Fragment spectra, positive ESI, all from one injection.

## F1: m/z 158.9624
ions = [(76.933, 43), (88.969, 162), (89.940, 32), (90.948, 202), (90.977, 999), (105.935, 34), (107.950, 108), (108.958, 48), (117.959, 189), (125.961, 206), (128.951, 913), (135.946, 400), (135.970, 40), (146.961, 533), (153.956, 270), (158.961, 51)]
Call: Reads as inorganic or metal-containing ion. tR 9.1 min.

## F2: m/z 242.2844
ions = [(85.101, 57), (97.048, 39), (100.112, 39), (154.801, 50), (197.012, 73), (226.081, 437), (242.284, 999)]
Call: Main product ions: 100.112 C6H14N+, 85.101 C6H13+. The ion is C16H36N+. tR 9.1 min.

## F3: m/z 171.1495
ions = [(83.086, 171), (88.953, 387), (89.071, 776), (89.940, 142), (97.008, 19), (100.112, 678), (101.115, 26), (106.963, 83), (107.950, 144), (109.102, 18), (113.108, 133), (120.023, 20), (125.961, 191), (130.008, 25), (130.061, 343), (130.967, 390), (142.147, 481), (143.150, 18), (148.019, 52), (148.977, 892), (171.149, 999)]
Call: Peaks explained: 100.112 C6H14N+, 89.071 C3H9N2O+, 83.086 C6H11+. Ion C9H19N2O+, likely [M+H]+ of C9H18N2O; structure open. tR 9.1 min.

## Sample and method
MS platform: Q Exactive
Study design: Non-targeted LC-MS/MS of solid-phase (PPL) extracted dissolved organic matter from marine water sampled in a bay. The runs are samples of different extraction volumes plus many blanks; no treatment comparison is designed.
This injection: run type: blank; method: positive mode
Dataset: Marine DOM Hawaii K-Bay Survey
Repository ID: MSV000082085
